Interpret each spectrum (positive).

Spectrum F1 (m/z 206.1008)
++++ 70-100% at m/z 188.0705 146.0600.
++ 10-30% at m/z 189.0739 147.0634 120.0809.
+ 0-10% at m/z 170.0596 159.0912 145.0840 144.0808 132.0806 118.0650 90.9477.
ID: Likely Tryptophan, NC(Cc1c[nH]c2ccccc12)C(=O)O (C11H12N2O2, [M+H]+). The selected precursor is its M+1 isotope peak. RT 0.7 min.

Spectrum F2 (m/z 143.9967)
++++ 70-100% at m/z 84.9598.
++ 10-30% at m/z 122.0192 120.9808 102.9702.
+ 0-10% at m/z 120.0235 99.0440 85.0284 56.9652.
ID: Likely inorganic or metal-containing ion. RT 0.7 min.

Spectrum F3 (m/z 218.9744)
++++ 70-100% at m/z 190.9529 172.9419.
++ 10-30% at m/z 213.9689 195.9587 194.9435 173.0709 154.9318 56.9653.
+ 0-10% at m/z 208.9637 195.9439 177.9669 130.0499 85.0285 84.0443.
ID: Likely inorganic or metal-containing ion. RT 0.7 min.

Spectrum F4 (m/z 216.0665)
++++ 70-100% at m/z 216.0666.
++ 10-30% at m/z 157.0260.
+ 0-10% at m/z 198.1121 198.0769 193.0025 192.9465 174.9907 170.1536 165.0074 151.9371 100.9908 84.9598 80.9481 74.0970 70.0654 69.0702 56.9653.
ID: Likely calcium adduct ion: CaC9H15NONa+. RT 0.7 min.

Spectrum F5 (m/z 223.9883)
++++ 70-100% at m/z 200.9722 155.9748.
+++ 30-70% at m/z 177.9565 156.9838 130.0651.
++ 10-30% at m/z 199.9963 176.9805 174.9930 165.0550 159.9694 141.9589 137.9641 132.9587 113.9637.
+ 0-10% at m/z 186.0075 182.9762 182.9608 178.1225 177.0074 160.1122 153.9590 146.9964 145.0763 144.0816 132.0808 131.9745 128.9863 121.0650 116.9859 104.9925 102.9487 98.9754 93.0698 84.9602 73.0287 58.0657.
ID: Likely inorganic or metal-containing ion. RT 0.7 min.

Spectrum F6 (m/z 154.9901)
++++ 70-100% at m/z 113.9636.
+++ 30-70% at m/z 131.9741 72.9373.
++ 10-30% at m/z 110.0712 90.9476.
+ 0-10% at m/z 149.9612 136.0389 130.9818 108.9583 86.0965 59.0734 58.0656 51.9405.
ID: Likely inorganic or metal-containing ion. RT 0.7 min.

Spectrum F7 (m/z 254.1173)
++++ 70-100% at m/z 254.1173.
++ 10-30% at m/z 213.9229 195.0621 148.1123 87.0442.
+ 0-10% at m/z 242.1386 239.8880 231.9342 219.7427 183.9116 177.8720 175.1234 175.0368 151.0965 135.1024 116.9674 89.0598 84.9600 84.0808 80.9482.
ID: Low-mass fragments fit 151.0965 C6H15O4+, 148.1123 C10H14N+, 89.0598 C4H9O2+, 87.0442 C4H7O2+, 84.0808 C5H10N+. RT 0.7 min.

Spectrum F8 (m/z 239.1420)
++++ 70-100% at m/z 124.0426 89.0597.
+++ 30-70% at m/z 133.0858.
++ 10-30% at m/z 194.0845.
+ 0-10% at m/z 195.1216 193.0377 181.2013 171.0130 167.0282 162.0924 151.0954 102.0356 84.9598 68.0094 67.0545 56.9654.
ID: Neutral losses: C2H7N to 194.0845. Low-mass fragments fit 133.0858 C6H13O3+, 89.0597 C4H9O2+, 67.0545 C5H7+. Candidate ion formulas, none certain: C9H23N2O3S+ (score 0.39, explains 56%). RT 0.7 min.

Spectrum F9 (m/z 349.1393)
++++ 70-100% at m/z 229.0974 [C13H13N2O2+] 188.0707 [C11H10NO2+].
+++ 30-70% at m/z 349.1397 [precursor] 332.1114 230.0801 156.0806 [C11H10N+] 146.0602 [C9H8NO+] 144.0808 [C10H10N+].
++ 10-30% at m/z 331.1283 [C17H19N2O5+ loss of H2O] 276.1235 [C15H18NO4+ loss of C2H3NO2] 258.1125 [C15H16NO3+ loss of C2H5NO3] 202.0867 [C12H12NO2+] 183.0922 [C12H11N2+] 170.0600 [C11H8NO+] 168.0806 [C12H10N+] 130.0643 [C9H8N+] 85.0283 [C4H5O2+].
+ 0-10% at m/z 314.1018 [C17H16NO5+ loss of H2O + NH3] 274.9060 235.9530 232.1544 218.0659 [C8H12NO6+] 205.9795 186.0906 [C12H12NO+] 132.0806 [C9H10N+] 69.9647.
ID: C17H21N2O6+; most likely C17H20N2O6 as [M+H]+. No structure assigned. RT 0.7 min.

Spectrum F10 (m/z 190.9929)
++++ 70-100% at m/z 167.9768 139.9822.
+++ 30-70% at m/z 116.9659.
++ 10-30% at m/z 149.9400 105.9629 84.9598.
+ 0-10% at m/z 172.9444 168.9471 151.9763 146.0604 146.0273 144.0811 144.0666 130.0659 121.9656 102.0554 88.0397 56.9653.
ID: Likely inorganic or metal-containing ion. RT 0.7 min.

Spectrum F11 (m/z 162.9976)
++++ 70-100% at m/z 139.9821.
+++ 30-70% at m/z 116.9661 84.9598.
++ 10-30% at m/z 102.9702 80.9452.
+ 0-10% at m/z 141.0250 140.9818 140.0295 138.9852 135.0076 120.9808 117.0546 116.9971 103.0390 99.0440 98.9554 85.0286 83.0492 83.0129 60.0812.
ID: No annotation. RT 0.8 min.

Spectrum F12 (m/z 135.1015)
++++ 70-100% at m/z 73.0650 [C4H9O+ loss of C2H6O2].
++ 10-30% at m/z 89.0598 [C4H9O2+ loss of C2H6O] 84.9598.
+ 0-10% at m/z 91.0543 56.9653 55.9349.
ID: Likely 2-(2-Ethoxyethoxy)ethanol, CCOCCOCCO (C6H14O3, [M+H]+). Likely class: Organooxygen compounds. RT 0.8 min.
Chance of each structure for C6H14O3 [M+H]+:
- 2-(2-Ethoxyethoxy)ethanol, CCOCCOCCO 80%
- something else 20%

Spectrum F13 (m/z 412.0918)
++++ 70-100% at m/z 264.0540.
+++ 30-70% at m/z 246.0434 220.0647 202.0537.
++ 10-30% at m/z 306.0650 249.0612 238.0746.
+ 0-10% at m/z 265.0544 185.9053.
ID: Unknown. RT 0.8 min.

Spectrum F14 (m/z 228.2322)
++++ 70-100% at m/z 228.2321 [precursor] 70.0654 [C4H8N+].
+++ 30-70% at m/z 163.9399.
++ 10-30% at m/z 181.9507 116.0706 86.0966 [C5H12N+].
+ 0-10% at m/z 200.9183 183.0907 156.0808 146.9612 128.9505 105.9346 95.0857 [C7H11+] 72.0809 [C4H10N+].
ID: Tentative composition C14H30NO+. The call may need more than this one scan. RT 0.8 min.
Chance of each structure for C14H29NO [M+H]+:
- Tetradecanamide, CCCCCCCCCCCCCC(N)=O 36%
- something else 64%

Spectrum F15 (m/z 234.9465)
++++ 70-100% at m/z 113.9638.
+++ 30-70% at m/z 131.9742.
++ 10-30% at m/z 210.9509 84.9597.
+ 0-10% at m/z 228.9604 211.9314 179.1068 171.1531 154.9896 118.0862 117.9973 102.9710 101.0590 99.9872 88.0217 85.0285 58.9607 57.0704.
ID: Likely inorganic or metal-containing ion. RT 0.8 min.
